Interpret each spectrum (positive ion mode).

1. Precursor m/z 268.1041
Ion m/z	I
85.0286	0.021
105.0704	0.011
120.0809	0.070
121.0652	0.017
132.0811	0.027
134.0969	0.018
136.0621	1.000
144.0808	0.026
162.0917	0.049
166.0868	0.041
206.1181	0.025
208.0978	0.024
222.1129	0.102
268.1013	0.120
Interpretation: Likely Adenosine, Nc1ncnc2c1ncn2C1OC(CO)C(O)C1O (C10H13N5O4, [M+H]+). It comes off at 4.5 min.
Peak formulas, by exact mass: m/z 120.0809 C8H10N+ | m/z 136.0621 C5H6N5+ protonated adenine
Chance of each structure for C10H13N5O4 [M+H]+: Adenosine, Nc1ncnc2c1ncn2C1OC(CO)C(O)C1O 0.83 | not listed 0.17

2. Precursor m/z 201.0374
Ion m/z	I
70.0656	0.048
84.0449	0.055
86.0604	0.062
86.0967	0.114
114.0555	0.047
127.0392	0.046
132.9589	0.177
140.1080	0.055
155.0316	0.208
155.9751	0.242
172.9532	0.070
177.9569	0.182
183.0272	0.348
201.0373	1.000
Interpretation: Precursor loses H2O to 183.0272, CH2O2 to 155.0316. It comes off at 4.7 min.

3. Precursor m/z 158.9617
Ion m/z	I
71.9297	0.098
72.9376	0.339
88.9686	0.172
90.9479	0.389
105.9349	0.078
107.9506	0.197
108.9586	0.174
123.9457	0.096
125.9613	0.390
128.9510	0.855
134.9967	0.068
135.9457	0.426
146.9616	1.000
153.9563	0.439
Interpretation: Reads as inorganic or metal-containing ion. It comes off at 4.6 min.

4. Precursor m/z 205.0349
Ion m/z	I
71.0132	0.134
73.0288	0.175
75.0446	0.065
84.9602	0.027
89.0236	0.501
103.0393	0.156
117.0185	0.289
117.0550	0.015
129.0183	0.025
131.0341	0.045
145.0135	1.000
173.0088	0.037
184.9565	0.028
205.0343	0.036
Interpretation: Tentative composition C7H9O7+. It comes off at 4.5 min.
Peak formulas, by exact mass: m/z 71.0132 C3H3O2+ | m/z 73.0288 C3H5O2+ | m/z 75.0446 C3H7O2+ | m/z 89.0236 C3H5O3+ | m/z 103.0393 C4H7O3+ | m/z 117.0185 C4H5O4+ loss of C3H4O3 | m/z 131.0341 C5H7O4+ loss of C2H2O3 | m/z 145.0135 C5H5O5+ loss of C2H4O2 | m/z 205.0343 precursor

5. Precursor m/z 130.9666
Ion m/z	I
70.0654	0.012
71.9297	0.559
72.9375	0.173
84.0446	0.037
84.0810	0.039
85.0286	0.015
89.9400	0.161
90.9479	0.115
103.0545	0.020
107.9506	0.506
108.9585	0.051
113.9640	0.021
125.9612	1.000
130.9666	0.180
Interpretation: Reads as inorganic or metal-containing ion. It comes off at 4.8 min.

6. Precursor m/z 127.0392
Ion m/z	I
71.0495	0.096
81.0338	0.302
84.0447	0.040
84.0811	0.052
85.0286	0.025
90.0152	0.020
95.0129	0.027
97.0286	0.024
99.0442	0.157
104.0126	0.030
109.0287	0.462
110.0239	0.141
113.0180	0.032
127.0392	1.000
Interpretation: Precursor loses H2O to 109.0287, CO to 99.0442, CH2O2 to 81.0338. Small ions: 109.0287 C6H5O2+, 99.0442 C5H7O2+, 97.0286 C5H5O2+, 95.0129 C5H3O2+, 85.0286 C4H5O2+, 81.0338 C5H5O+, 71.0495 C4H7O+. It comes off at 4.6 min.

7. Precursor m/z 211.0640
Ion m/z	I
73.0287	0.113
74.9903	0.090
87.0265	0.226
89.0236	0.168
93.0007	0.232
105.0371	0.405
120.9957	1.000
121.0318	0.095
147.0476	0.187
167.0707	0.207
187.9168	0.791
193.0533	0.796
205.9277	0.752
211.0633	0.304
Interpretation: Ion C7H15O5S+, likely [M+H]+ of C7H14O5S; structure open. It comes off at 4.6 min.
Peak formulas, by exact mass: m/z 73.0287 C3H5O2+ | m/z 74.9903 C2H3OS+ | m/z 87.0265 C4H7S+ | m/z 89.0236 C3H5O3+ | m/z 93.0007 C2H5O2S+ | m/z 105.0371 C4H9OS+ | m/z 120.9957 C3H5O3S+ loss of C4H10O2 | m/z 121.0318 C4H9O2S+ loss of C3H6O3 | m/z 147.0476 C6H11O2S+ loss of CH2O2 + H2O | m/z 193.0533 C7H13O4S+ loss of H2O | m/z 211.0633 precursor

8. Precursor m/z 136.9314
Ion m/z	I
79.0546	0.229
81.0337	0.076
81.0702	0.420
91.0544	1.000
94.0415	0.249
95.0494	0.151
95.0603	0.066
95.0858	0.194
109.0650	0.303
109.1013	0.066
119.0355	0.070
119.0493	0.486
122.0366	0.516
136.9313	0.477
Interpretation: No annotation. It comes off at 4.9 min.

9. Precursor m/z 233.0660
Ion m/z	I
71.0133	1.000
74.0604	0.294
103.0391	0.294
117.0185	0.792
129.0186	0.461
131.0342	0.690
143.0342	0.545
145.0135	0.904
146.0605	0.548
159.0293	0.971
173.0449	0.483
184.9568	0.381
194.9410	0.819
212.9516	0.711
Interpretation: Ion C9H13O7+, likely [M+H]+ of C9H12O7; structure open. It comes off at 4.5 min.
Peak formulas, by exact mass: m/z 71.0133 C3H3O2+ | m/z 103.0391 C4H7O3+ | m/z 117.0185 C4H5O4+ | m/z 129.0186 C5H5O4+ | m/z 131.0342 C5H7O4+ | m/z 143.0342 C6H7O4+ loss of C3H6O3 | m/z 145.0135 C5H5O5+ loss of C4H8O2 | m/z 159.0293 C6H7O5+ loss of C3H6O2 | m/z 173.0449 C7H9O5+ loss of C2H4O2

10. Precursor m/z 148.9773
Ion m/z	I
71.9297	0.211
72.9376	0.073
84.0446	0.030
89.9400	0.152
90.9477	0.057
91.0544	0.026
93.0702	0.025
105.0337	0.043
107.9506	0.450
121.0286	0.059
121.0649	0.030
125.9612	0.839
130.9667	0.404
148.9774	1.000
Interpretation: Likely iron adduct ion: FeC2H7NO3+. It comes off at 4.6 min.

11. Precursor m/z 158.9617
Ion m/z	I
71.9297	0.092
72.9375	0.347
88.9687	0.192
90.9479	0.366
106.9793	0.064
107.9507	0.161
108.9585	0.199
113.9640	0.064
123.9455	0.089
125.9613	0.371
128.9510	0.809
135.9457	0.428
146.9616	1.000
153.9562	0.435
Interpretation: Reads as inorganic or metal-containing ion. It comes off at 4.7 min.

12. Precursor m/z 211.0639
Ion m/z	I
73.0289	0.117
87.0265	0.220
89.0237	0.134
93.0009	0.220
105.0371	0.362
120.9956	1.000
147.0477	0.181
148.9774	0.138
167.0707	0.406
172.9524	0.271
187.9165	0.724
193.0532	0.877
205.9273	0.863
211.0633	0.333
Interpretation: Ion C7H15O5S+, likely [M+H]+ of C7H14O5S; structure open. It comes off at 4.8 min.
Peak formulas, by exact mass: m/z 73.0289 C3H5O2+ | m/z 87.0265 C4H7S+ | m/z 89.0237 C3H5O3+ | m/z 93.0009 C2H5O2S+ | m/z 105.0371 C4H9OS+ | m/z 120.9956 C3H5O3S+ loss of C4H10O2 | m/z 147.0477 C6H11O2S+ loss of CH2O2 + H2O | m/z 193.0532 C7H13O4S+ loss of H2O | m/z 211.0633 precursor

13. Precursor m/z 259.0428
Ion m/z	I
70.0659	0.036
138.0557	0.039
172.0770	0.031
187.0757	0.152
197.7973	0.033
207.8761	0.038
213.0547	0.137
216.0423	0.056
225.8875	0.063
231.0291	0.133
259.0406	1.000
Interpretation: Small ions: 138.0557 C7H8NO2+. It comes off at 4.8 min.

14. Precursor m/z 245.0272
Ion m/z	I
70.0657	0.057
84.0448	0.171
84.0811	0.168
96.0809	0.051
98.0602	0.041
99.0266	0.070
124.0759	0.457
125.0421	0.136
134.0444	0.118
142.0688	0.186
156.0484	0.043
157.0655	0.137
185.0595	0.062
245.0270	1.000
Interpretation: No confident match or formula. It comes off at 4.6 min.

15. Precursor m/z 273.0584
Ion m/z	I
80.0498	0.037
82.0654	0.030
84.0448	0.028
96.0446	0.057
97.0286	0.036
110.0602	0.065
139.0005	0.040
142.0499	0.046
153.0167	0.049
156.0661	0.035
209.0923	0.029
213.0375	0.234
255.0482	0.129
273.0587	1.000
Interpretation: Composition C9H14NaO8+; not identified further. This scan alone may not settle the call. It comes off at 4.5 min.
Peak formulas, by exact mass: m/z 97.0286 C5H5O2+ | m/z 139.0005 C4H4NaO4+ | m/z 153.0167 C5H6NaO4+ | m/z 213.0375 C7H10NaO6+ loss of C2H4O2 | m/z 255.0482 C9H12NaO7+ loss of H2O | m/z 273.0587 precursor

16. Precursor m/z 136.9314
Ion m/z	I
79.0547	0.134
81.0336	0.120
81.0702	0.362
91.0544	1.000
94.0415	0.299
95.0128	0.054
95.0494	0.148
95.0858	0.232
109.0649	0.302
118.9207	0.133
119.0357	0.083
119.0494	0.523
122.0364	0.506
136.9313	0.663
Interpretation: Precursor loses H2O to 118.9207. It comes off at 4.6 min.

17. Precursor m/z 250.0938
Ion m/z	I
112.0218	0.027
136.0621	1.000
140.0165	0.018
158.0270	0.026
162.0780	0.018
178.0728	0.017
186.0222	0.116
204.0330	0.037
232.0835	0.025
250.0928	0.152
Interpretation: Composition C10H12N5O3+; not identified further. It comes off at 4.8 min.
Peak formulas, by exact mass: m/z 136.0621 C5H6N5+ | m/z 250.0928 precursor
Chance of each structure: Adenosine, Nc1ncnc2c1ncn2C1OC(CO)C(O)C1O as [M+H-H2O]+ 0.30 | Nc1ncnc2c1ncn2C1OC(CO)=CC1O as [M+H]+ 0.07 | 5-(6-aminopurin-9-yl)-3-hydroxyoxolane-2-carbaldehyde, Nc1ncnc2c1ncn2C1CC(O)C(C=O)O1 as [M+H]+ 0.05 | not listed 0.58

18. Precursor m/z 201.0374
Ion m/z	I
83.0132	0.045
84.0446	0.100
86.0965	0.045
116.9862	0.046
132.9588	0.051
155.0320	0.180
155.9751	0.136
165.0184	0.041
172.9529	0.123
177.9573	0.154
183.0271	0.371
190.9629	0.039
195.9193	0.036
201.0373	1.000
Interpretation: Precursor loses H2O to 183.0271, CH2O2 to 155.0320. It comes off at 4.5 min.

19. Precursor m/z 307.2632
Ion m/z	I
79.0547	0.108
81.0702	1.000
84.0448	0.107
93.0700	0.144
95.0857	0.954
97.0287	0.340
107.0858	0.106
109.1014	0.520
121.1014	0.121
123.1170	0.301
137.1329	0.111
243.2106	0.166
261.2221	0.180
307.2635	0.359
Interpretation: Ion C20H35O2+, likely [M+H]+ of C20H34O2; structure open. It comes off at 4.8 min.
Peak formulas, by exact mass: m/z 79.0547 C6H7+ | m/z 81.0702 C6H9+ | m/z 93.0700 C7H9+ | m/z 95.0857 C7H11+ | m/z 97.0287 C5H5O2+ | m/z 107.0858 C8H11+ | m/z 109.1014 C8H13+ | m/z 121.1014 C9H13+ | m/z 123.1170 C9H15+ | m/z 137.1329 C10H17+ | m/z 243.2106 C18H27+ loss of C2H8O2 | m/z 261.2221 C18H29O+ loss of C2H6O | m/z 307.2635 precursor

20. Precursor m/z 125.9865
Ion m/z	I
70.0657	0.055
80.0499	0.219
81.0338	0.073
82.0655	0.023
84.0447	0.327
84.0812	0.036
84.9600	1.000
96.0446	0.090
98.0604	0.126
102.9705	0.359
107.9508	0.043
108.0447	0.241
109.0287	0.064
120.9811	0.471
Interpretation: Likely calcium adduct ion: CaC3H4NO2+. It comes off at 4.8 min.

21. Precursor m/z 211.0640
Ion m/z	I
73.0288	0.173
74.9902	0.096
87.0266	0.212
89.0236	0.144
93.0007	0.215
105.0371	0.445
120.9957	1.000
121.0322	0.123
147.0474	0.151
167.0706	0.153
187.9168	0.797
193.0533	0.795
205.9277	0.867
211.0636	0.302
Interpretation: Ion C7H15O5S+, likely [M+H]+ of C7H14O5S; structure open. It comes off at 4.4 min.
Peak formulas, by exact mass: m/z 73.0288 C3H5O2+ | m/z 74.9902 C2H3OS+ | m/z 87.0266 C4H7S+ | m/z 89.0236 C3H5O3+ | m/z 93.0007 C2H5O2S+ | m/z 105.0371 C4H9OS+ | m/z 120.9957 C3H5O3S+ loss of C4H10O2 | m/z 121.0322 C4H9O2S+ loss of C3H6O3 | m/z 147.0474 C6H11O2S+ loss of CH2O2 + H2O | m/z 193.0533 C7H13O4S+ loss of H2O | m/z 211.0636 precursor

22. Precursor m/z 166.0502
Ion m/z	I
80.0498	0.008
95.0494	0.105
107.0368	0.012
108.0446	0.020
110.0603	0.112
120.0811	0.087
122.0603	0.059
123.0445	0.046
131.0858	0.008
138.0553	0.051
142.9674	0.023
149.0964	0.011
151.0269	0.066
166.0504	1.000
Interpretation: Ion C8H8NO3+, likely [M+H]+ of C8H7NO3; structure open. It comes off at 4.5 min.
Peak formulas, by exact mass: m/z 80.0498 C5H6N+ loss of C3H2O3 | m/z 95.0494 C6H7O+ loss of C2HNO2 | m/z 107.0368 C6H5NO+• | m/z 108.0446 C6H6NO+ loss of C2H2O2 | m/z 110.0603 C6H8NO+ loss of C2O2 | m/z 122.0603 C7H8NO+ loss of CO2 | m/z 123.0445 C7H7O2+ loss of HNCO | m/z 138.0553 C7H8NO2+ loss of CO | m/z 151.0269 C7H5NO3+• | m/z 166.0504 precursor
Chance of each structure for C8H7NO3 [M+H]+: Coixol, COc1ccc2nc(O)oc2c1 0.46 | 5-methoxy-3H-1,3-benzoxazol-2-one, COc1ccc2oc(=O)[nH]c2c1 0.11 | not listed 0.43

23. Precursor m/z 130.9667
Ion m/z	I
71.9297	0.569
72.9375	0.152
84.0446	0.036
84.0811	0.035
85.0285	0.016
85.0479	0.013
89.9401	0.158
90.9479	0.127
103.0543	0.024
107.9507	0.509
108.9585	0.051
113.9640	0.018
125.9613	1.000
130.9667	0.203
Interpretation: Reads as inorganic or metal-containing ion. It comes off at 4.6 min.

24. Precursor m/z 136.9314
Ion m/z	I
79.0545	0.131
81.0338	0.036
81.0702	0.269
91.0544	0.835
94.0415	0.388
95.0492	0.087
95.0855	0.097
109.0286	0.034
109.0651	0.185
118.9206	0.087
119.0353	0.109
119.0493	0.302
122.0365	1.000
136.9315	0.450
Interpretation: Not annotated. It comes off at 4.4 min.

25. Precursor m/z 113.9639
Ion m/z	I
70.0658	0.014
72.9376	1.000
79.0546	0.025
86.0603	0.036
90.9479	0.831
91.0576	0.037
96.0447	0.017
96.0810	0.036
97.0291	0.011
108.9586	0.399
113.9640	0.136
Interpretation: Likely iron adduct ion: FeC2H4NO+. It comes off at 4.8 min.

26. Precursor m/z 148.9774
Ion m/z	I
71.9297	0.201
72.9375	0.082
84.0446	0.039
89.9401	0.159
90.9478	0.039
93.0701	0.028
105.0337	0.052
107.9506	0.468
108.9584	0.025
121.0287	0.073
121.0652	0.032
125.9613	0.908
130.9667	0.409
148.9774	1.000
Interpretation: Likely iron adduct ion: FeC2H7NO3+. It comes off at 4.8 min.

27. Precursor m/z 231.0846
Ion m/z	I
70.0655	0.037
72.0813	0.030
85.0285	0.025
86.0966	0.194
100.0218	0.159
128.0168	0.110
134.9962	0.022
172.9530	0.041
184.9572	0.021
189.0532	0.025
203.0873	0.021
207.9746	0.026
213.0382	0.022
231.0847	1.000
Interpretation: Small ions: 85.0285 C4H5O2+, 72.0813 C4H10N+, 70.0655 C4H8N+. Often a marker: 70.0655 (proline immonium); isomers are possible. It comes off at 4.5 min.

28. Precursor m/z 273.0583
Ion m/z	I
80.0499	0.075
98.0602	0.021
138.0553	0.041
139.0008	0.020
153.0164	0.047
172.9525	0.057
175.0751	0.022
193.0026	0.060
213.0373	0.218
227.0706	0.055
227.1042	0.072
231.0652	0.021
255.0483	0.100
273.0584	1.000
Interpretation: Composition C9H14NaO8+; not identified further. This scan alone may not settle the call. It comes off at 4.8 min.

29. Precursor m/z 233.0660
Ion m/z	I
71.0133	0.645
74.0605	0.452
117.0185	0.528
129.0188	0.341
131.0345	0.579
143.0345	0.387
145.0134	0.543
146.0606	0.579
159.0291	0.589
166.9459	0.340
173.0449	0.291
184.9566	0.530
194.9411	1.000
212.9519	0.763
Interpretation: Ion C9H13O7+, likely [M+H]+ of C9H12O7; structure open. It comes off at 4.6 min.

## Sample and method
Source given for the study: Solanum lycopersicum
Mass spectrometer: Q Exactive
Sample: extract: methanol-water (1:1); material: soil; method: Scherzo column, positive ESI, Q Exactive
Title: Tomato Endophyte Positive Mode
